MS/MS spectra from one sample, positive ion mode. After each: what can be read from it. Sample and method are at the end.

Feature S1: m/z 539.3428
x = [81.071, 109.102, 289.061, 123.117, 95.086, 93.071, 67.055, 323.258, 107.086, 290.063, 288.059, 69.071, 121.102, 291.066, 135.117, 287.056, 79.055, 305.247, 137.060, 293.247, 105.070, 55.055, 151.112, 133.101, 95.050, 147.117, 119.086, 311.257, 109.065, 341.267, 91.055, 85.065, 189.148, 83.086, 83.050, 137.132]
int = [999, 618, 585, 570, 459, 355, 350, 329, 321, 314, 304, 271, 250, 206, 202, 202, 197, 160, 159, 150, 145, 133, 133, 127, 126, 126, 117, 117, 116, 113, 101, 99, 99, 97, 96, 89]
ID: Fragments with one fitting formula: 147.117 C11H15+, 137.132 C10H17+, 135.117 C10H15+, 133.101 C10H13+, 123.117 C9H15+, 121.102 C9H13+, 119.086 C9H11+, 109.102 C8H13+, 109.065 C7H9O+, 107.086 C8H11+, 105.070 C8H9+, 95.086 C7H11+, 95.050 C6H7O+, 93.071 C7H9+, 91.055 C7H7+, 85.065 C5H9O+, 83.086 C6H11+, 83.050 C5H7O+, 81.071 C6H9+, 79.055 C6H7+, 69.071 C5H9+, 67.055 C5H7+. Collision energy 27.5.

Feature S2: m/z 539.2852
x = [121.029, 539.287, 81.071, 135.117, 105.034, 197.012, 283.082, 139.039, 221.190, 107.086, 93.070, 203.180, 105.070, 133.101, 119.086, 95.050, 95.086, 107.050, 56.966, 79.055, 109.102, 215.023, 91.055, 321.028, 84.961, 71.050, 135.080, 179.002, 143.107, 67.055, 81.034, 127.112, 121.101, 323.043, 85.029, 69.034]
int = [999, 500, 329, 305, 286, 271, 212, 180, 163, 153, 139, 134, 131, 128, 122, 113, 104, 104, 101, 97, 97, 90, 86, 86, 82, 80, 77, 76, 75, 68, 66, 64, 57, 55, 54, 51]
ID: Likely formula C28H42O10 ([M+H]+, ion C28H43O10+). Likely class: Prenol lipids. Collision energy 27.5.
Peak formulas, by exact mass: 539.287 C28H43O10+ (precursor); 283.082 C13H15O7+; 221.190 C15H25O+; 203.180 C15H23+; 143.107 C8H15O2+; 139.039 C7H7O3+; 135.117 C10H15+; 135.080 C9H11O+; 133.101 C10H13+; 127.112 C8H15O+; 121.101 C9H13+; 121.029 C7H5O2+; 119.086 C9H11+; 109.102 C8H13+; 107.086 C8H11+; 107.050 C7H7O+; 105.070 C8H9+; 105.034 C7H5O+; 95.086 C7H11+; 95.050 C6H7O+; 93.070 C7H9+; 91.055 C7H7+; 85.029 C4H5O2+; 81.071 C6H9+; 81.034 C5H5O+; 79.055 C6H7+; 71.050 C4H7O+; 69.034 C4H5O+; 67.055 C5H7+

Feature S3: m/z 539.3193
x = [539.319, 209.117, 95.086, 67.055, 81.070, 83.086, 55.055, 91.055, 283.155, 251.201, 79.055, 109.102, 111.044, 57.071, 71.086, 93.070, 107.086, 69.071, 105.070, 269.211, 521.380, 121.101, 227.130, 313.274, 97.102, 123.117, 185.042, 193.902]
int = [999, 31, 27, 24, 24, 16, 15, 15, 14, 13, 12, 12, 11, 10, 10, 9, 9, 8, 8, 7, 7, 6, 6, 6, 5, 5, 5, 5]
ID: Fragments with one fitting formula: 123.117 C9H15+, 121.101 C9H13+, 111.044 C6H7O2+, 109.102 C8H13+, 107.086 C8H11+, 105.070 C8H9+, 97.102 C7H13+, 95.086 C7H11+, 93.070 C7H9+, 91.055 C7H7+, 83.086 C6H11+, 81.070 C6H9+, 79.055 C6H7+, 71.086 C5H11+, 69.071 C5H9+, 55.055 C4H7+. Possible markers: 91.055 (benzyl or tropylium). Collision energy 27.5.

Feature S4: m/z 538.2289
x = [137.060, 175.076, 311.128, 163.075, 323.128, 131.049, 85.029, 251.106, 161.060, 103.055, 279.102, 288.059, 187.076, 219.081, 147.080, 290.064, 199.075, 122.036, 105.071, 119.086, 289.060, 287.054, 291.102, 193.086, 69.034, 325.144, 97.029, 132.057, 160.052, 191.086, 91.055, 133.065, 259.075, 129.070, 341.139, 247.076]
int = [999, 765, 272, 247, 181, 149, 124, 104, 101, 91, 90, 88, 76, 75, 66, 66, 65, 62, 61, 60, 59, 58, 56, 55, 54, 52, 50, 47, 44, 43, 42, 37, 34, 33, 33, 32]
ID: Tentatively COc1cc(C2Oc3c(OC)cc(C=CCO)cc3C2COC2OC(CO)C(O)C(O)C2O)ccc1O or a related isomer (C26H32O11, [M+NH4]+). Likely class: 2-arylbenzofuran flavonoids. Collision energy 27.5.
Peak formulas, by exact mass: 325.144 C20H21O4+; 311.128 C19H19O4+; 291.102 C19H15O3+; 279.102 C18H15O3+; 251.106 C17H15O2+; 219.081 C16H11O+; 199.075 C13H11O2+; 193.086 C11H13O3+; 191.086 C15H11+; 187.076 C12H11O2+; 175.076 C11H11O2+; 163.075 C10H11O2+; 161.060 C10H9O2+; 147.080 C10H11O+; 137.060 C8H9O2+; 131.049 C9H7O+; 119.086 C9H11+; 105.071 C8H9+; 103.055 C8H7+; 97.029 C5H5O2+; 91.055 C7H7+; 85.029 C4H5O2+; 69.034 C4H5O+
Possible structures for C26H32O11 [M+NH4]+ (probability): Dehydrodiconiferyl alcohol 4-O-beta-D-glucopyranoside, COc1cc(C2Oc3c(OC)cc(C=CCO)cc3C2CO)ccc1OC1OC(CO)C(O)C(O)C1O 30%; COc1cc(C2Oc3c(OC)cc(C=CCO)cc3C2COC2OC(CO)C(O)C(O)C2O)ccc1O 5%; COc1cc(C2Oc3c(OC)cc(C=CCOC4OC(CO)C(O)C(O)C4O)cc3C2CO)ccc1O 5%; other 60%

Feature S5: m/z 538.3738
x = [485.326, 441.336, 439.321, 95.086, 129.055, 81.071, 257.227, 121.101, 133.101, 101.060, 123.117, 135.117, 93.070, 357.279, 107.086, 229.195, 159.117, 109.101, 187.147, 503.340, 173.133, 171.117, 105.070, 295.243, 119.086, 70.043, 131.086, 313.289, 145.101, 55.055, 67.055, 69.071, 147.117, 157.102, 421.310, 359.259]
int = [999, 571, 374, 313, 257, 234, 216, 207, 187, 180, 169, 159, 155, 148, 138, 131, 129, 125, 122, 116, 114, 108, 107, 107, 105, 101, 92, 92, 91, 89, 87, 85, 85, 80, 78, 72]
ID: Ion formula probably C30H52NO7+. Collision energy 27.5.
Peak formulas, by exact mass: 503.340 C30H47O6+ (loss of H2O + NH3); 485.326 C30H45O5+ (loss of 2 H2O + NH3); 441.336 C29H45O3+ (loss of CH7NO4); 439.321 C29H43O3+ (loss of CH9NO4); 421.310 C29H41O2+ (loss of CH11NO5); 359.259 C23H35O3+ (loss of C7H17NO4); 357.279 C24H37O2+ (loss of C6H15NO5); 313.289 C23H37+; 295.243 C22H31+; 257.227 C19H29+; 229.195 C17H25+; 173.133 C13H17+; 171.117 C13H15+; 159.117 C12H15+; 157.102 C12H13+; 147.117 C11H15+; 145.101 C11H13+; 135.117 C10H15+; 133.101 C10H13+; 131.086 C10H11+; 129.055 C6H9O3+; 123.117 C9H15+; 121.101 C9H13+; 119.086 C9H11+; 109.101 C8H13+; 107.086 C8H11+; 105.070 C8H9+; 101.060 C5H9O2+; 95.086 C7H11+; 93.070 C7H9+; 81.071 C6H9+; 69.071 C5H9+; 67.055 C5H7+; 55.055 C4H7+

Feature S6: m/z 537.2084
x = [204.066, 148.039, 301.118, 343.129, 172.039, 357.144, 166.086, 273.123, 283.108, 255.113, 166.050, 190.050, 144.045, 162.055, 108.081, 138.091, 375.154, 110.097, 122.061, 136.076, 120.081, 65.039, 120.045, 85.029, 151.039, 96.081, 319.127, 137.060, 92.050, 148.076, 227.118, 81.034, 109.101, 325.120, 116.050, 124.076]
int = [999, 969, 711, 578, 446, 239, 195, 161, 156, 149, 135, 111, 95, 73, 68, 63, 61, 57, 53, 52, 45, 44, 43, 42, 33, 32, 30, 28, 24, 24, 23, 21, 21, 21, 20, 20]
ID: Ion formula probably C25H33N2O11+. Collision energy 27.5.
Peak formulas, by exact mass: 357.144 C19H21N2O5+ (loss of C6H12O6); 343.129 C18H19N2O5+ (loss of C7H14O6); 301.118 C16H17N2O4+; 283.108 C16H15N2O3+; 273.123 C15H17N2O3+; 255.113 C15H15N2O2+; 204.066 C11H10NO3+; 190.050 C10H8NO3+; 172.039 C10H6NO2+; 166.086 C9H12NO2+; 166.050 C8H8NO3+; 162.055 C9H8NO2+; 148.039 C8H6NO2+; 144.045 C9H6NO+; 138.091 C8H12NO+; 136.076 C8H10NO+; 122.061 C7H8NO+; 120.081 C8H10N+; 120.045 C7H6NO+; 110.097 C7H12N+; 108.081 C7H10N+; 85.029 C4H5O2+; 65.039 C5H5+

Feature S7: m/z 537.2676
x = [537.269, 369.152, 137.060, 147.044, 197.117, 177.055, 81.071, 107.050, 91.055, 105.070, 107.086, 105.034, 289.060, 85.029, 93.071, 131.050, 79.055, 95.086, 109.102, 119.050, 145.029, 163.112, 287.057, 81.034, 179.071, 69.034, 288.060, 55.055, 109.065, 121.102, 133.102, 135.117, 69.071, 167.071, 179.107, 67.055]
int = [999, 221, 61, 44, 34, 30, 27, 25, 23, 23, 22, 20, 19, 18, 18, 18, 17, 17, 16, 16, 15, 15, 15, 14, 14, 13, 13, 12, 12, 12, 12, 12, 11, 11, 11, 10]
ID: Ion formula probably C26H42NaO10+. Collision energy 27.5.
Peak formulas, by exact mass: 537.269 C26H42NaO10+ (precursor); 369.152 C16H26NaO8+ (loss of C10H16O2); 287.057 C15H11O6+; 197.117 C11H17O3+; 179.107 C11H15O2+; 179.071 C10H11O3+; 177.055 C10H9O3+; 167.071 C9H11O3+; 163.112 C11H15O+; 147.044 C9H7O2+; 145.029 C9H5O2+; 137.060 C8H9O2+; 135.117 C10H15+; 133.102 C10H13+; 131.050 C9H7O+; 121.102 C9H13+; 119.050 C8H7O+; 109.102 C8H13+; 109.065 C7H9O+; 107.086 C8H11+; 107.050 C7H7O+; 105.070 C8H9+; 105.034 C7H5O+; 95.086 C7H11+; 93.071 C7H9+; 91.055 C7H7+; 85.029 C4H5O2+; 81.071 C6H9+; 81.034 C5H5O+; 79.055 C6H7+; 69.071 C5H9+; 69.034 C4H5O+; 67.055 C5H7+; 55.055 C4H7+

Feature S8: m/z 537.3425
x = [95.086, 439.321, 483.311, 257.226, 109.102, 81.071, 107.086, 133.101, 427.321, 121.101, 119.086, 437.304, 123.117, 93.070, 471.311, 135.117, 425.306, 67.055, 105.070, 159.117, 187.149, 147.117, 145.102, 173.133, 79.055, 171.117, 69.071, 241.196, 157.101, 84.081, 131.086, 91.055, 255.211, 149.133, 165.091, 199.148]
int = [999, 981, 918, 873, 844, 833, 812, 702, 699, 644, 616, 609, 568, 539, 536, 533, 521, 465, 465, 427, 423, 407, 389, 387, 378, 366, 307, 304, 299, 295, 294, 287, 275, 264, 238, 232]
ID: Precursor loses 3 H2O to 483.311. Fragments with one fitting formula: 173.133 C13H17+, 171.117 C13H15+, 159.117 C12H15+, 157.101 C12H13+, 149.133 C11H17+, 147.117 C11H15+, 145.102 C11H13+, 135.117 C10H15+, 133.101 C10H13+, 131.086 C10H11+, 123.117 C9H15+, 121.101 C9H13+, 119.086 C9H11+, 109.102 C8H13+, 107.086 C8H11+, 105.070 C8H9+, 95.086 C7H11+, 93.070 C7H9+, 91.055 C7H7+, 84.081 C5H10N+, 81.071 C6H9+, 79.055 C6H7+, 69.071 C5H9+, 67.055 C5H7+. Possible markers: 91.055 (benzyl or tropylium), 84.081 (lysine or pipecolate immonium). Collision energy 27.5.

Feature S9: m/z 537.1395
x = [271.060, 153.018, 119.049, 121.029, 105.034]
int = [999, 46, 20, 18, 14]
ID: Ion formula probably C28H25O11+. Collision energy 27.5.
Peak formulas, by exact mass: 271.060 C15H11O5+; 153.018 C7H5O4+

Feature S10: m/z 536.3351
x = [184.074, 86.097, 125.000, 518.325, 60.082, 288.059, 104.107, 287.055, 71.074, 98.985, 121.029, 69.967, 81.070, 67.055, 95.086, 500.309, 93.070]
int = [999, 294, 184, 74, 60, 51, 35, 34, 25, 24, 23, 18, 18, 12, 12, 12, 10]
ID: Likely formula C26H50NO8P ([M+H]+, ion C26H51NO8P+). Likely class: Glycerophospholipids. Collision energy 27.5.
Peak formulas, by exact mass: 518.325 C26H49NO7P+ (loss of H2O); 184.074 C5H15NO4P+; 125.000 C2H6O4P+; 86.097 C5H12N+; 60.082 C3H10N+

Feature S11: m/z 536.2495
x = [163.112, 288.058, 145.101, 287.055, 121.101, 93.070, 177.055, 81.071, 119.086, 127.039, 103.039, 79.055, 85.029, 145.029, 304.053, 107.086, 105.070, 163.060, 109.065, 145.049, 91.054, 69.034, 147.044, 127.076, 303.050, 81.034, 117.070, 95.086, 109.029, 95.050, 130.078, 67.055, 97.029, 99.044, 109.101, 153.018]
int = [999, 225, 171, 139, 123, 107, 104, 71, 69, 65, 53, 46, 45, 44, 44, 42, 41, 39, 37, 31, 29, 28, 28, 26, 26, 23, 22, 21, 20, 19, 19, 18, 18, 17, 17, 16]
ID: Formula candidates: C27H38NO10+, score 0.83. The first would be C27H34O10 as [M+NH4]+. Under C27H38NO10+: fragments: 287.055 C15H11O6+, 177.055 C10H9O3+, 163.112 C11H15O+, 145.101 C11H13+, 145.029 C9H5O2+, 127.039 C6H7O3+, 121.101 C9H13+, 119.086 C9H11+, 107.086 C8H11+, 105.070 C8H9+, 103.039 C4H7O3+, 93.070 C7H9+, 85.029 C4H5O2+, 81.071 C6H9+, 79.055 C6H7+. Collision energy 27.5.

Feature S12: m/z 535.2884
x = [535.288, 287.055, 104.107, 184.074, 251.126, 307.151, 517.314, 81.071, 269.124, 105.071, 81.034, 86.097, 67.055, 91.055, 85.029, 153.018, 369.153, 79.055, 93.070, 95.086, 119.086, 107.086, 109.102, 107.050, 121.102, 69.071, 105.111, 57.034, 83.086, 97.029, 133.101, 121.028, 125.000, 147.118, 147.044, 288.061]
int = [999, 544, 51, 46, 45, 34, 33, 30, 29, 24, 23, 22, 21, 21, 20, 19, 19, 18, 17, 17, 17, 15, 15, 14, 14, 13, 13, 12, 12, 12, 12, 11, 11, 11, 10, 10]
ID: Fragments with one fitting formula: 104.107 C5H14NO+, 81.071 C6H9+. Collision energy 27.5.

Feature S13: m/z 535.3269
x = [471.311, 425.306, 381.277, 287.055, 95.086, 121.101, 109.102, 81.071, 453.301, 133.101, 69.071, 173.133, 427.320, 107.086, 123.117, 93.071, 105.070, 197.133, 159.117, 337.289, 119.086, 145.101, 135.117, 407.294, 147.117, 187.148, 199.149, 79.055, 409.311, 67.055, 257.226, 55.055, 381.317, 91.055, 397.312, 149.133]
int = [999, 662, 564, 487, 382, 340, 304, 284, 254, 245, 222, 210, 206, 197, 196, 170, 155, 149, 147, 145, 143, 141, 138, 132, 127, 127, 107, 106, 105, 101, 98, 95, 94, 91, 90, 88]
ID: Likely formula C30H46O8 ([M+H]+, ion C30H47O8+). Collision energy 27.5.
Peak formulas, by exact mass: 471.311 C29H43O5+ (loss of CH2O2 + H2O); 453.301 C29H41O4+ (loss of CH6O4); 427.320 C28H43O3+ (loss of C2H4O5); 425.306 C28H41O3+ (loss of C2H6O5); 409.311 C28H41O2+ (loss of C2H6O6); 407.294 C28H39O2+ (loss of C2H8O6); 397.312 C27H41O2+ (loss of C3H6O6); 381.317 C27H41O+ (loss of C3H6O7); 337.289 C25H37+ (loss of C5H10O8); 287.055 C15H11O6+; 257.226 C19H29+; 199.149 C15H19+; 197.133 C15H17+; 187.148 C14H19+; 173.133 C13H17+; 159.117 C12H15+; 149.133 C11H17+; 147.117 C11H15+; 145.101 C11H13+; 135.117 C10H15+; 133.101 C10H13+; 123.117 C9H15+; 121.101 C9H13+; 119.086 C9H11+; 109.102 C8H13+; 107.086 C8H11+; 105.070 C8H9+; 95.086 C7H11+; 93.071 C7H9+; 91.055 C7H7+; 81.071 C6H9+; 79.055 C6H7+; 69.071 C5H9+; 67.055 C5H7+; 55.055 C4H7+

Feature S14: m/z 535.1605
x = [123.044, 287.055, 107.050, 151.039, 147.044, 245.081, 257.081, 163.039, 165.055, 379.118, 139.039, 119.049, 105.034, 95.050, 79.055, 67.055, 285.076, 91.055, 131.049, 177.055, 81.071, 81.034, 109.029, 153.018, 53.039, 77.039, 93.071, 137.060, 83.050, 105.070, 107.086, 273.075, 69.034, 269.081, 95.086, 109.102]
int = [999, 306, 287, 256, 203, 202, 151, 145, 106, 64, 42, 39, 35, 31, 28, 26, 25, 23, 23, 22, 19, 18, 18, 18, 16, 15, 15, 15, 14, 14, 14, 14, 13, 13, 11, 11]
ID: Ion formula probably C29H27O10+. Collision energy 27.5.
Peak formulas, by exact mass: 379.118 C22H19O6+ (loss of C7H8O4); 287.055 C15H11O6+; 257.081 C15H13O4+; 245.081 C14H13O4+; 165.055 C9H9O3+; 163.039 C9H7O3+; 151.039 C8H7O3+; 147.044 C9H7O2+; 139.039 C7H7O3+; 123.044 C7H7O2+; 107.050 C7H7O+

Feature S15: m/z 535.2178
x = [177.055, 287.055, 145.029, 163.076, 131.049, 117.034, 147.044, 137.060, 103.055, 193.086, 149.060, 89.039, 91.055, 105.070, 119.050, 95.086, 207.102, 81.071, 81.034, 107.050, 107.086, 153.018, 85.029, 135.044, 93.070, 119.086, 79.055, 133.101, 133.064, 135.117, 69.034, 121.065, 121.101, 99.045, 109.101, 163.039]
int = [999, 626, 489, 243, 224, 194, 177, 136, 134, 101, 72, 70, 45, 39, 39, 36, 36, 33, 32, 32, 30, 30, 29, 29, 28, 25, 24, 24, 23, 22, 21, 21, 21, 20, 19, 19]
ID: Formula candidates: C27H35O11+, score 0.83. Under C27H35O11+: fragment formulas: 287.055 C15H11O6+, 193.086 C11H13O3+, 177.055 C10H9O3+, 163.076 C10H11O2+, 149.060 C9H9O2+, 147.044 C9H7O2+, 145.029 C9H5O2+, 137.060 C8H9O2+, 131.049 C9H7O+, 117.034 C8H5O+, 103.055 C8H7+, 91.055 C7H7+, 89.039 C7H5+. Collision energy 27.5.

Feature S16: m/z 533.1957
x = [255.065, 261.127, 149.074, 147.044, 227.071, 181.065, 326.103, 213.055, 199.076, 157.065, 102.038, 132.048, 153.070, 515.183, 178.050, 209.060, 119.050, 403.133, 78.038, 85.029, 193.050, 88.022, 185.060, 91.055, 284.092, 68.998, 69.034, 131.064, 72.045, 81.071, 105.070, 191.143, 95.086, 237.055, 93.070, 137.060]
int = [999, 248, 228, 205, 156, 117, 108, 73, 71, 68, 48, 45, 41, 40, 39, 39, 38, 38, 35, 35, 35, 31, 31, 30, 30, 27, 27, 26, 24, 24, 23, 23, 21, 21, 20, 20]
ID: Formula candidates: C26H33N2O8S+, score 0.61. Under C26H33N2O8S+: main product ions: 326.103 C18H16NO5+, 157.065 C11H9O+, 149.074 C5H13N2OS+, 147.044 C9H7O2+, 132.048 C5H10NOS+, 102.038 C4H8NS+. Collision energy 27.5.

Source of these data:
Source given for the study: Salix chienii
Instrument: Q Exactive
Dataset: Reference metabolome of Salix chienii, several tissues, redundant spectra removed
